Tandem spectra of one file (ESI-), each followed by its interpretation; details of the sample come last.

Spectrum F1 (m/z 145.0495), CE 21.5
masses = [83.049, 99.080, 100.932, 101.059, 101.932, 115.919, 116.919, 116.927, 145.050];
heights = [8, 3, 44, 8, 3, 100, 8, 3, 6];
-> Reads as inorganic or metal-containing ion. The spectrum may be mixed. Elutes at 2038 s.

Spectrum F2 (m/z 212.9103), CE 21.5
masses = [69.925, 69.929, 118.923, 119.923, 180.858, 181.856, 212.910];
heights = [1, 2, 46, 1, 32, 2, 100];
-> Reads as inorganic or metal-containing ion. Elutes at 2039 s.

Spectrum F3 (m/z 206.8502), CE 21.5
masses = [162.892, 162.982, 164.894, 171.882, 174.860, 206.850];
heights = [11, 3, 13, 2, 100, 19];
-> Reads as inorganic or metal-containing ion. Elutes at 2040 s.

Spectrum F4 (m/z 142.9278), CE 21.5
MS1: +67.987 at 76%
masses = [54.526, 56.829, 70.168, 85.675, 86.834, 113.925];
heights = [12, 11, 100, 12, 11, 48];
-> Reads as inorganic or metal-containing ion. A better scan would help confirm this. Elutes at 2043 s.

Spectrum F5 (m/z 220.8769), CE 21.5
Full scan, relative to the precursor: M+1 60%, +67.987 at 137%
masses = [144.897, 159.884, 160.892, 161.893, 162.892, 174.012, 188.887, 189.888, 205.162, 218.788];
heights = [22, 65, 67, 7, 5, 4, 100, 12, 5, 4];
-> Reads as inorganic or metal-containing ion. Elutes at 2042 s.

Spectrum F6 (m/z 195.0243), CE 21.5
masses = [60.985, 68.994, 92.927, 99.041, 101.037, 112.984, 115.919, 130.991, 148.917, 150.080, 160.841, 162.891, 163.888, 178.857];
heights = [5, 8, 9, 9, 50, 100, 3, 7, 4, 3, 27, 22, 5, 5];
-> Reads as inorganic or metal-containing ion. The spectrum may be mixed. Elutes at 2041 s.

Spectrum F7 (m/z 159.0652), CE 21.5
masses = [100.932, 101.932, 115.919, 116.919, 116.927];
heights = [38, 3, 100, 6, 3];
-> Reads as inorganic or metal-containing ion. The spectrum may be mixed. Elutes at 2044 s.

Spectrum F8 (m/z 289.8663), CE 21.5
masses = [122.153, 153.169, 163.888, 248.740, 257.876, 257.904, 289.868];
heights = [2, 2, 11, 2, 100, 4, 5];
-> Reads as inorganic or metal-containing ion. A better scan would help confirm this. Elutes at 2038 s.

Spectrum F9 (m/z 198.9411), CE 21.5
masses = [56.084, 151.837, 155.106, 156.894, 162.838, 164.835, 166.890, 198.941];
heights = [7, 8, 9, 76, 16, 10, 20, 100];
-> Reads as inorganic or metal-containing ion. Elutes at 2039 s.

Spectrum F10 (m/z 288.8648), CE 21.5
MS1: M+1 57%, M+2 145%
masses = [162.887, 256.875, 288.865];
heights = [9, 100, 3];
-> Reads as inorganic or metal-containing ion. A better scan would help confirm this. Elutes at 2038 s.

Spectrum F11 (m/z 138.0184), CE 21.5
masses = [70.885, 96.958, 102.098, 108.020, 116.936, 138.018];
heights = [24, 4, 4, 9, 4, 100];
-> Reads as inorganic or metal-containing ion. Elutes at 2038 s.

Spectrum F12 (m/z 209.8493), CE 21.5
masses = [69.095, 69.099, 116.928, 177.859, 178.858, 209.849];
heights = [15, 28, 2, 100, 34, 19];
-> Reads as inorganic or metal-containing ion. Elutes at 2041 s.

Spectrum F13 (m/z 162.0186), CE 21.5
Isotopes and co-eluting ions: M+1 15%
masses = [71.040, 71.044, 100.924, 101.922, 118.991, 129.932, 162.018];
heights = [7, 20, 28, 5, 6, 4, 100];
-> Reads as inorganic or metal-containing ion. A better scan would help confirm this. Elutes at 2044 s.

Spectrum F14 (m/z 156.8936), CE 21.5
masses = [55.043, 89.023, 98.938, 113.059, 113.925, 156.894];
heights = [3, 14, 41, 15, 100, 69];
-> Reads as inorganic or metal-containing ion. The spectrum may be mixed. Elutes at 2039 s.

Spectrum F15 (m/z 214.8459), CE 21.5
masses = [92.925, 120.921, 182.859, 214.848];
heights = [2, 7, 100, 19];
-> Reads as inorganic or metal-containing ion. The spectrum may be mixed. Elutes at 2040 s.

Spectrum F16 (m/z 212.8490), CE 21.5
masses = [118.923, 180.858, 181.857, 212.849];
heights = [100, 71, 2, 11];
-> Reads as inorganic or metal-containing ion. The spectrum may be mixed. Elutes at 2043 s.

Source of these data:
Species: Solanum lycopersicum
Acquired on: Thermo Q Exactive Plus Orbitrap
Sample: extract: isopropanol/chloroform/methanol lipid extraction; material: roots; treatment: control (no waterlogging); strain: Moneymaker; method: C30 reversed phase, negative mode
Data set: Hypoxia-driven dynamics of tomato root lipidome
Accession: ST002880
